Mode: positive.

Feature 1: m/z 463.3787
57.070; 0.05 C4H9+ / 69.070; 0.17 C5H9+ / 81.070; 0.07 C6H9+ / 83.086; 0.11 C6H11+ / 95.086; 0.06 C7H11+ / 97.101; 0.07 C7H13+ / 109.102; 0.05 C8H13+ / 149.097; 0.06 C10H13O+ / 163.112; 0.06 C11H15O+ / 164.084; 0.13 C10H12O2+• / 165.091; 1.00 C10H13O2+ / 166.095; 0.09 / 177.092; 0.07 C11H13O2+ / 191.107; 0.07 C12H15O2+ / 203.108; 0.05 C13H15O2+ / 205.123; 0.14 C13H17O2+ / 427.358; 0.10 C29H47O2+ loss of 2 H2O / 428.365; 0.23 C29H48O2+•
-> Tentatively Cc1c(C)c2c(c(C)c1O)CCC(C)(CCCC(C)CCCC(C)(O)CCCC(C)(C)O)O2 or a related isomer (C29H50O4, [M+H]+). Class: Prenol lipids. (p = 0.51). tR 5.7 min.
Ranked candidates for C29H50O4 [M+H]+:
  Cc1c(C)c2c(c(C)c1O)CCC(C)(CCCC(C)CCCC(C)(O)CCCC(C)(C)O)O2, p=15%
  Cc1c(C)c2c(c(C)c1O)CCC(C)(CCCC(C)CC(O)CC(C)CCCC(C)(C)O)O2, p=5%
  something else, p=80%

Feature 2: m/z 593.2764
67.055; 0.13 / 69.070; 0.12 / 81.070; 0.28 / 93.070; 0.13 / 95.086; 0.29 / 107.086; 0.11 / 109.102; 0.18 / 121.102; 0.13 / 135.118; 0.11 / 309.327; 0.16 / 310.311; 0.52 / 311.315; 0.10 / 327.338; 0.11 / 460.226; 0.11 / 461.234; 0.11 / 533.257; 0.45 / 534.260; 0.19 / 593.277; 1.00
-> Mass differences fit C2H4O2 to 533.257, C5H8O4 to 461.234. Fragments with one fitting formula: 135.118 C10H15+, 121.102 C9H13+, 109.102 C8H13+, 107.086 C8H11+, 95.086 C7H11+, 93.070 C7H9+, 81.070 C6H9+, 69.070 C5H9+, 67.055 C5H7+. No confident formula. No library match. tR 5.7 min.

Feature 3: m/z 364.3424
57.070; 0.42 C4H9+ / 69.070; 0.25 C5H9+ / 71.086; 0.45 C5H11+ / 81.070; 0.46 C6H9+ / 84.081; 0.21 / 85.101; 0.21 C6H13+ / 89.060; 1.00 / 93.070; 0.22 C7H9+ / 95.086; 0.39 C7H11+ / 97.065; 0.24 C6H9O+ / 107.086; 0.24 C8H11+ / 109.102; 0.26 C8H13+ / 133.087; 0.24 / 151.097; 0.61 C6H15O4+ / 177.128; 0.23 / 323.258; 0.23 / 329.248; 0.33 / 347.259; 0.88
-> Ion formula C20H46NO4+; adduct and structure open. Class: Organooxygen compounds. This scan alone may not settle the call. (p = 0.97). tR 5.7 min.

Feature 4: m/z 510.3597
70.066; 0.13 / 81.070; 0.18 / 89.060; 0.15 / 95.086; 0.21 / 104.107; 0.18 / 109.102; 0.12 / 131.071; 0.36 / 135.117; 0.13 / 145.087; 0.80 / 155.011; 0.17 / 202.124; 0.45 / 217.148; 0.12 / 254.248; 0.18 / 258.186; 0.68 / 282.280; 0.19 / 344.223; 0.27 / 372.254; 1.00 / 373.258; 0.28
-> Fragments with one fitting formula: 145.087 C7H13O3+, 135.117 C10H15+, 131.071 C6H11O3+, 109.102 C8H13+, 104.107 C5H14NO+, 95.086 C7H11+, 89.060 C4H9O2+, 81.070 C6H9+, 70.066 C4H8N+. Commonly read as 104.107 (choline), 89.060 (polyethylene glycol unit), though other structures fit. Candidate ion formulas, none certain: C32H48NO4+, score 0.24. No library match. tR 5.8 min.

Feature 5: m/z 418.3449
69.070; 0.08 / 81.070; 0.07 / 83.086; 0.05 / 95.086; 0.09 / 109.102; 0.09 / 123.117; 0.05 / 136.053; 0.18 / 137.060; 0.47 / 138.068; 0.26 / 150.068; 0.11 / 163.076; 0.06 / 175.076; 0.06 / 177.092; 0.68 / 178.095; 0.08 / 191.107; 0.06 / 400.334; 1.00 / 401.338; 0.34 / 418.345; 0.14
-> Mass differences fit H2O to 400.334. Fragments with one fitting formula: 137.060 C8H9O2+, 109.102 C8H13+, 95.086 C7H11+, 81.070 C6H9+, 69.070 C5H9+. Candidate ion formulas, none certain: C24H49ClNO2+, score 0.21. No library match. tR 5.8 min.

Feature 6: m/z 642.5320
67.055; 0.50 C5H7+ / 81.070; 1.00 C6H9+ / 83.086; 0.21 C6H11+ / 93.070; 0.27 C7H9+ / 95.086; 0.92 C7H11+ / 107.086; 0.26 C8H11+ / 109.102; 0.72 C8H13+ / 121.102; 0.47 C9H13+ / 123.117; 0.44 C9H15+ / 135.117; 0.46 C10H15+ / 147.117; 0.25 C11H15+ / 161.133; 0.26 C12H17+ / 243.211; 0.21 C18H27+ / 261.222; 0.38 C18H29O+ / 277.217; 0.21 C18H29O2+ / 279.232; 0.88 C18H31O2+ / 280.236; 0.21 / 297.243; 0.30 C18H33O3+
-> Best ion formula, uncertain: C37H72NO7+. (p = 0.52). tR 5.8 min.

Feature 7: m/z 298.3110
57.070; 0.14 C4H9+ / 67.055; 0.27 C5H7+ / 69.070; 0.24 C5H9+ / 81.070; 0.51 C6H9+ / 82.073; 0.17 / 83.086; 0.25 C6H11+ / 95.086; 0.49 C7H11+ / 96.089; 0.19 / 97.101; 0.23 C7H13+ / 107.086; 0.13 C8H11+ / 109.102; 0.23 C8H13+ / 110.105; 0.12 / 121.102; 0.16 C9H13+ / 123.117; 0.14 C9H15+ / 136.062; 0.15 / 228.233; 0.12 C14H30NO+ loss of C5H10 / 253.196; 0.17 / 298.311; 1.00 precursor
-> Best ion formula, uncertain: C19H40NO+. (p = 0.89). tR 5.8 min.

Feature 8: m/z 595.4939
67.055; 0.45 C5H7+ / 69.070; 0.23 C5H9+ / 81.070; 1.00 C6H9+ / 83.086; 0.25 C6H11+ / 93.070; 0.19 C7H9+ / 95.086; 0.96 C7H11+ / 97.101; 0.24 C7H13+ / 107.086; 0.19 C8H11+ / 109.102; 0.59 C8H13+ / 121.102; 0.33 C9H13+ / 123.117; 0.32 C9H15+ / 133.102; 0.17 C10H13+ / 135.117; 0.22 C10H15+ / 137.133; 0.17 C10H17+ / 147.117; 0.24 C11H15+ / 161.133; 0.22 C12H17+ / 261.222; 0.22 C18H29O+ / 279.232; 0.36 C18H31O2+
-> Best ion formula, uncertain: C36H67O6+. (p = 0.61). tR 5.8 min.

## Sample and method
Source: Mus musculus
Mass spectrometer: Q-Exactive
Genotype: Apoe knockout
Material: feces
Dataset: ApoEKO IHC mousegut
